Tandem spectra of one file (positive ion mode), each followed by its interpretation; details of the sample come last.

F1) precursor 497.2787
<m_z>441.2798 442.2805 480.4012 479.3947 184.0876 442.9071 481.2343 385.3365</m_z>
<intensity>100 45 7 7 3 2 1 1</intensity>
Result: C24H41N4O5S+; most likely C24H40N4O5S as [M+H]+. No structure assigned. A better scan would help confirm this. Confidence 0.74. Elutes at 20.5 min.
Chance of each structure for C24H40N4O5S [M+H]+: Cc1c(C)c(S(=O)(=O)NC(N)=NCCCC(N)C(=O)OC(C)(C)C)c(C)c2c1OC(C)(C)CC2 0.39; Cc1c(C)c(S(=O)(=O)NC(N)=NCCCCNC(=O)OC(C)(C)C)c(C)c2c1OC(C)(C)CC2 0.03; none of these 0.58

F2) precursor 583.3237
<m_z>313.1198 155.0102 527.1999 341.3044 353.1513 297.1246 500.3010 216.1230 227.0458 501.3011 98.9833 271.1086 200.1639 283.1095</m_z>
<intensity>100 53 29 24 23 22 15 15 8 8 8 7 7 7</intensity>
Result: A weak lead: LPI 18:0, C27H53O12P, [M+H-H2O]+. A better scan would help confirm this. Confidence 0.55. Elutes at 20.4 min.

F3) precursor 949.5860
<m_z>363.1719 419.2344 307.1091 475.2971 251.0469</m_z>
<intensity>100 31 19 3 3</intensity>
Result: Ion formula probably C56H87O8P2+. Confidence 0.76. Elutes at 20.4 min.
Chance of each structure for C28H43O4P [2M+H]+: bis(2,4-ditert-butylphenyl) hydrogen phosphate, CC(C)(C)c1ccc(OP(=O)(O)Oc2ccc(C(C)(C)C)cc2C(C)(C)C)c(C(C)(C)C)c1 0.30; bis(2,6-ditert-butylphenyl) hydrogen phosphate, CC(C)(C)c1cccc(C(C)(C)C)c1OP(=O)(O)Oc1c(C(C)(C)C)cccc1C(C)(C)C 0.06; bis(2,3-ditert-butylphenyl) hydrogen phosphate, CC(C)(C)c1cccc(OP(=O)(O)Oc2cccc(C(C)(C)C)c2C(C)(C)C)c1C(C)(C)C 0.03; none of these 0.61

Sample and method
Species: Homo sapiens
Acquired on: LTQ Orbitrap Velos
Study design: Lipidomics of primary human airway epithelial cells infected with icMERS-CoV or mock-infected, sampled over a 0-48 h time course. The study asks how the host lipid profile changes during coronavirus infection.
This injection: treatment: mock infection; material: primary human airway epithelial cells; time: 36 h; method: lipidomics LC-MS/MS positive mode, HSS T3 column, LTQ Orbitrap Velos
Data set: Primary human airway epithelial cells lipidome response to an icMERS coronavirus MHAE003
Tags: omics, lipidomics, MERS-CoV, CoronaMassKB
